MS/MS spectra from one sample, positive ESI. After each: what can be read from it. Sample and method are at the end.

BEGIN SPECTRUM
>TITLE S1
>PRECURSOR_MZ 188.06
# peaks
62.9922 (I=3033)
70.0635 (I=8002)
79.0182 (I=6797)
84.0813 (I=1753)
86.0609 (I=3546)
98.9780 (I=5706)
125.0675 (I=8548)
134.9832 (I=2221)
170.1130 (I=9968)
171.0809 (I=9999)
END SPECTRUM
Likely inorganic or metal-containing ion. A better scan would help confirm this. Confidence 0.78. It comes off at 1.4 min.

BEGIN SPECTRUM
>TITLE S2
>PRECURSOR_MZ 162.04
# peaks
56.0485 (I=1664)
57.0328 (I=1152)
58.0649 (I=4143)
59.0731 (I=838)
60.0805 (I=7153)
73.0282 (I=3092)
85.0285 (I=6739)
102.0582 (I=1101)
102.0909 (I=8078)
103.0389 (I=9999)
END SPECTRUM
By mass alone: 103.0389 C4H7O3+, 85.0285 C4H5O2+, 73.0282 C3H5O2+, 58.0649 C3H8N+. Possible markers: 85.0285 (the acylcarnitine marker). No formula scored well. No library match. It comes off at 1.4 min.

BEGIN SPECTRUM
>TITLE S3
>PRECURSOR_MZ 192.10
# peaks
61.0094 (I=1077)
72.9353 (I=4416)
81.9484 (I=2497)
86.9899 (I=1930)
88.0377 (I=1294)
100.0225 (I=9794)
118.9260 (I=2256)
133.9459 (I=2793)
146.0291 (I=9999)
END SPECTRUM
Likely inorganic or metal-containing ion. A better scan would help confirm this. Confidence 0.78. It comes off at 1.4 min.

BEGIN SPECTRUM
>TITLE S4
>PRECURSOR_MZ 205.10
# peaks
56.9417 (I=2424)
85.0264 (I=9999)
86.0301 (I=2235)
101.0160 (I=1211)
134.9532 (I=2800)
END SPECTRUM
Likely inorganic or metal-containing ion. A better scan would help confirm this. Confidence 0.78. The spectrum may be mixed. It comes off at 1.5 min.

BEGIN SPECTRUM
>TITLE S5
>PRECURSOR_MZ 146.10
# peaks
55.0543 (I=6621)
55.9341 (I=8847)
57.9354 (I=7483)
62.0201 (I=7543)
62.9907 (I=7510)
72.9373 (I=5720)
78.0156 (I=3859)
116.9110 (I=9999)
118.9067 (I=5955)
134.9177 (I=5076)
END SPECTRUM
Likely inorganic or metal-containing ion. A better scan would help confirm this. Confidence 0.78. It comes off at 1.4 min.

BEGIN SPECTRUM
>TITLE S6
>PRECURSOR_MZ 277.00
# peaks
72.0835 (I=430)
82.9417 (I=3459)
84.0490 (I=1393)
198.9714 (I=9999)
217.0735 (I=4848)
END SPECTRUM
Likely inorganic or metal-containing ion. A better scan would help confirm this. Confidence 0.78. It comes off at 1.5 min.

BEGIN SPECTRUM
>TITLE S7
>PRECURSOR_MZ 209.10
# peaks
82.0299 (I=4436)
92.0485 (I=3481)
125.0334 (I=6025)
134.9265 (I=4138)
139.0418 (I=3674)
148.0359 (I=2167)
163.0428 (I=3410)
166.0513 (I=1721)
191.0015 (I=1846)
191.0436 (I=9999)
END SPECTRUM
Likely inorganic or metal-containing ion. A better scan would help confirm this. Confidence 0.78. It comes off at 1.4 min.

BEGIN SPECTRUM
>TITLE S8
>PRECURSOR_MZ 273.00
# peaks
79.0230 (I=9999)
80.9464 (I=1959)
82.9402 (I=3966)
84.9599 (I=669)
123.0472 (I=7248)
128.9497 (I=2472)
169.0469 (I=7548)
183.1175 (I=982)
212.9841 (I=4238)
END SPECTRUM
Likely inorganic or metal-containing ion. A better scan would help confirm this. Confidence 0.78. It comes off at 1.5 min.

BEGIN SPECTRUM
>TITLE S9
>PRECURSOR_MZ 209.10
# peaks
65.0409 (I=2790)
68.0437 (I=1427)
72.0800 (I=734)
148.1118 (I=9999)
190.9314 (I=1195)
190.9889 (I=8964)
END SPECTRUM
Likely inorganic or metal-containing ion. A better scan would help confirm this. Confidence 0.78. It comes off at 1.5 min.

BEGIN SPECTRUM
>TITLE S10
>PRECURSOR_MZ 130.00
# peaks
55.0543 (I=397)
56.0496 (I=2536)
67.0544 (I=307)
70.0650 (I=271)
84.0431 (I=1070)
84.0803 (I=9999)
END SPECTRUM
Likely inorganic or metal-containing ion. A better scan would help confirm this. Confidence 0.78. It comes off at 1.5 min.

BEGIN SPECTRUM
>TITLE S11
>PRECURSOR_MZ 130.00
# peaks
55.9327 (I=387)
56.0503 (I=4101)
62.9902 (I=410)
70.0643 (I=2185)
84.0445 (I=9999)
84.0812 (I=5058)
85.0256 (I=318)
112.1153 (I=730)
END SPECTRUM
Likely inorganic or metal-containing ion. A better scan would help confirm this. Confidence 0.78. It comes off at 1.4 min.

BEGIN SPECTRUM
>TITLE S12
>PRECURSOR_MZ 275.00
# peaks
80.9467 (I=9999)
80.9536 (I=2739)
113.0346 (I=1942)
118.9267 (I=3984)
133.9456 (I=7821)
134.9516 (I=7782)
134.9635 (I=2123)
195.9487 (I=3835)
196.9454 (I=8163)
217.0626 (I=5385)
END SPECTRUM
Likely inorganic or metal-containing ion. A better scan would help confirm this. Confidence 0.78. It comes off at 1.5 min.

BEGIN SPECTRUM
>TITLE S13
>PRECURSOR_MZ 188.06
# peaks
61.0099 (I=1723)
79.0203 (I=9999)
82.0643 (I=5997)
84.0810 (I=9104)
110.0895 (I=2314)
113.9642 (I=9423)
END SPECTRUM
Likely inorganic or metal-containing ion. A better scan would help confirm this. Confidence 0.78. It comes off at 1.5 min.

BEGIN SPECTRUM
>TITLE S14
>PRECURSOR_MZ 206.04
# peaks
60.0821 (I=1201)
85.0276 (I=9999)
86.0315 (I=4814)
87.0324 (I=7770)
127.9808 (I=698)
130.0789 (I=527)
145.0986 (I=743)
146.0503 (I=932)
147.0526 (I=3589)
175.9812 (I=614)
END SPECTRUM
Likely inorganic or metal-containing ion. A better scan would help confirm this. Confidence 0.78. It comes off at 1.5 min.

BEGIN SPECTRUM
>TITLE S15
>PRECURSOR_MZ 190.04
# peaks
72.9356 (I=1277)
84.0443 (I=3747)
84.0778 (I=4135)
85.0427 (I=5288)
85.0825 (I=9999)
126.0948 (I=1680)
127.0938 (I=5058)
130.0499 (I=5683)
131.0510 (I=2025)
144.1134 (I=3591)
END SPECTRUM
Likely inorganic or metal-containing ion. A better scan would help confirm this. Confidence 0.78. It comes off at 1.5 min.

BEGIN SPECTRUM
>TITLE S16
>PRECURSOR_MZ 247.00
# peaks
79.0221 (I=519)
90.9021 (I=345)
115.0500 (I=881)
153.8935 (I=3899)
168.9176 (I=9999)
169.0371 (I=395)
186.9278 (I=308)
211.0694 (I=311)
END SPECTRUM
Likely inorganic or metal-containing ion. Confidence 0.80. It comes off at 1.5 min.

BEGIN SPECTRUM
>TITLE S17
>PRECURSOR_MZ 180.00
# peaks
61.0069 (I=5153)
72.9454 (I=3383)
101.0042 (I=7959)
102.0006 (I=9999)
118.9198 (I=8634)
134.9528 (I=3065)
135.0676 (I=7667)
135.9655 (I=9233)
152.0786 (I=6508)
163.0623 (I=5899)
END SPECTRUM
Likely inorganic or metal-containing ion. A better scan would help confirm this. Confidence 0.78. It comes off at 1.4 min.

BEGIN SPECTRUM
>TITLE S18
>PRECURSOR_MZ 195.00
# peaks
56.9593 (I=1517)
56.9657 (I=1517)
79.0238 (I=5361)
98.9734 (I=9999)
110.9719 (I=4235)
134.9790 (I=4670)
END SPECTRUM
Likely inorganic or metal-containing ion. Confidence 0.80. It comes off at 1.5 min.

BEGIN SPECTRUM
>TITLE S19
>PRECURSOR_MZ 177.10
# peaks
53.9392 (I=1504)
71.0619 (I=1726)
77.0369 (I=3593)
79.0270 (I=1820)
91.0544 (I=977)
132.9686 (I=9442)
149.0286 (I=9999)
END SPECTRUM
Likely inorganic or metal-containing ion. A better scan would help confirm this. Confidence 0.78. It comes off at 1.4 min.

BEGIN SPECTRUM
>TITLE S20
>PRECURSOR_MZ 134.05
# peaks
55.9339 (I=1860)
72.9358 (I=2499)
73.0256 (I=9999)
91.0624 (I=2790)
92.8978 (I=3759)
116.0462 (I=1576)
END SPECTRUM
Likely inorganic or metal-containing ion. A better scan would help confirm this. Confidence 0.78. It comes off at 1.4 min.

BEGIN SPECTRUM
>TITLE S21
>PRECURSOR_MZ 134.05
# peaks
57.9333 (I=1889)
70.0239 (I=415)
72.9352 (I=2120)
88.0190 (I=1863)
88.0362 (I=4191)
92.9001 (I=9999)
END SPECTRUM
Likely inorganic or metal-containing ion. A better scan would help confirm this. Confidence 0.78. It comes off at 1.5 min.

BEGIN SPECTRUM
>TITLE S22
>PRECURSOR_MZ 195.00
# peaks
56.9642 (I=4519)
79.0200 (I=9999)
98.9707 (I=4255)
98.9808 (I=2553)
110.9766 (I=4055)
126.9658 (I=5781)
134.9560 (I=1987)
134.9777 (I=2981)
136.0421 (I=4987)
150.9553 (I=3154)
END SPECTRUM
Likely inorganic or metal-containing ion. A better scan would help confirm this. Confidence 0.78. The spectrum may be mixed. It comes off at 1.4 min.

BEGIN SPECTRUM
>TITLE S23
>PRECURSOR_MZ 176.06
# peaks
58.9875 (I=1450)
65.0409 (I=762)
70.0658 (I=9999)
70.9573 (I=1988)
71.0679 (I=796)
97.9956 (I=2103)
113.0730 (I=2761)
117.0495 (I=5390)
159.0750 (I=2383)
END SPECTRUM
Likely inorganic or metal-containing ion. A better scan would help confirm this. Confidence 0.78. It comes off at 1.4 min.

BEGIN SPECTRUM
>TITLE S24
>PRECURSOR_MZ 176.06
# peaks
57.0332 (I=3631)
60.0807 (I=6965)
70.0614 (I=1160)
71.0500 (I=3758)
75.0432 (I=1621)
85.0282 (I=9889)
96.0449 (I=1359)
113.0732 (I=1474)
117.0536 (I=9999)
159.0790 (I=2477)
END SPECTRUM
Likely inorganic or metal-containing ion. A better scan would help confirm this. Confidence 0.78. It comes off at 1.5 min.

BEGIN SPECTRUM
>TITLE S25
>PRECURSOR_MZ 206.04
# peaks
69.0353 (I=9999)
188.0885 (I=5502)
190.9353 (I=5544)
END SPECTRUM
Likely inorganic or metal-containing ion. A better scan would help confirm this. Confidence 0.78. It comes off at 1.4 min.

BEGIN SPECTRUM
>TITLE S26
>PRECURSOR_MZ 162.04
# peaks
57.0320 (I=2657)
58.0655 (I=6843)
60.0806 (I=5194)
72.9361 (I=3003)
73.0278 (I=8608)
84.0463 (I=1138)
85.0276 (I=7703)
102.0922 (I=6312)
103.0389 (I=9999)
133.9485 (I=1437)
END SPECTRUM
By mass alone: 103.0389 C4H7O3+, 58.0655 C3H8N+. No formula scored well. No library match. It comes off at 1.5 min.

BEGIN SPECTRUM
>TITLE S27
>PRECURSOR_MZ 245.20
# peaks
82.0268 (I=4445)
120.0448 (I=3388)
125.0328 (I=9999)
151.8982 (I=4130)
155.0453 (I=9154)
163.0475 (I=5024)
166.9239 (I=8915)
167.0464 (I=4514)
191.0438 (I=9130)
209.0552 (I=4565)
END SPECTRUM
Likely inorganic or metal-containing ion. A better scan would help confirm this. Confidence 0.78. It comes off at 1.4 min.

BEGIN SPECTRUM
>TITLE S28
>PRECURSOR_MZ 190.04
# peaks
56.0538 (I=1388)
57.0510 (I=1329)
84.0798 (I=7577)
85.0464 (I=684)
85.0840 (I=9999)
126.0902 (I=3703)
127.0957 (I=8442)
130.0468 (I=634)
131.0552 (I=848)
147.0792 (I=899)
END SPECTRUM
Likely inorganic or metal-containing ion. A better scan would help confirm this. Confidence 0.78. It comes off at 1.4 min.

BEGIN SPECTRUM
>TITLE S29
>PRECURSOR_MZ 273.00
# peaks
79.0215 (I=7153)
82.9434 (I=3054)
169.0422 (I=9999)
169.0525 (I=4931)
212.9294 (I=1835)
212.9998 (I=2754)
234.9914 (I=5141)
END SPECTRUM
Likely inorganic or metal-containing ion. A better scan would help confirm this. Confidence 0.78. It comes off at 1.4 min.

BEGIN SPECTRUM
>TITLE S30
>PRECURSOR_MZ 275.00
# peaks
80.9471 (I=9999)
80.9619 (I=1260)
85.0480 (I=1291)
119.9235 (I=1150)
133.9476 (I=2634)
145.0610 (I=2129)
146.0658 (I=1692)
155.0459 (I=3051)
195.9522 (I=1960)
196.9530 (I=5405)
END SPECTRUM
Likely inorganic or metal-containing ion. A better scan would help confirm this. Confidence 0.78. The spectrum may be mixed. It comes off at 1.4 min.

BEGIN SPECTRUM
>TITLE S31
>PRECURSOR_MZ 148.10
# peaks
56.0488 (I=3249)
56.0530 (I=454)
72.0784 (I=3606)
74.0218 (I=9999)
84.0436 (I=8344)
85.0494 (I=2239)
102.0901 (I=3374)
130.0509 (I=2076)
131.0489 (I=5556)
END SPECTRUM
Likely inorganic or metal-containing ion. A better scan would help confirm this. Confidence 0.76. It comes off at 1.4 min.

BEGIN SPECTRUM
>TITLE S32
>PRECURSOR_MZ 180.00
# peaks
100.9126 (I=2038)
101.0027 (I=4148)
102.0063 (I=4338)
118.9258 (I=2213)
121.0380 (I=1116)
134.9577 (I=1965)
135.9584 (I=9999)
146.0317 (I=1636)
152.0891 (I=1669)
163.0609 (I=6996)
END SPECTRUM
Likely inorganic or metal-containing ion. A better scan would help confirm this. Confidence 0.78. It comes off at 1.5 min.

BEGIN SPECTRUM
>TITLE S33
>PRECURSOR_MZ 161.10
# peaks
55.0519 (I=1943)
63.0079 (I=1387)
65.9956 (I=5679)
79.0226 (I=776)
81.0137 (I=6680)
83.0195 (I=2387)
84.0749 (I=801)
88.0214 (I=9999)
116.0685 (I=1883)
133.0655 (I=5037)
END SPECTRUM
Likely inorganic or metal-containing ion. A better scan would help confirm this. Confidence 0.78. It comes off at 1.4 min.

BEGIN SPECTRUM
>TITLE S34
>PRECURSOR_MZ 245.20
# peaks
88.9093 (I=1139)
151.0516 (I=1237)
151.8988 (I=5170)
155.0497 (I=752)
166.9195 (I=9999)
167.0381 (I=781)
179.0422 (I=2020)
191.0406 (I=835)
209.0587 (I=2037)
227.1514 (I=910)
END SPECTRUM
Likely inorganic or metal-containing ion. A better scan would help confirm this. Confidence 0.78. It comes off at 1.5 min.

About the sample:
Organism: Mus musculus
MS platform: ABI Sciex 5600 TripleTOF
Study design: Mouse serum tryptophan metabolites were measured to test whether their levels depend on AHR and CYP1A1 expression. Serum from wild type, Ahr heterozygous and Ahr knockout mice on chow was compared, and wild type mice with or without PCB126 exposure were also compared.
Sample metadata: genotype: Ahr knockout (Ahr-/-); treatment: none (chow diet); material: serum
Title: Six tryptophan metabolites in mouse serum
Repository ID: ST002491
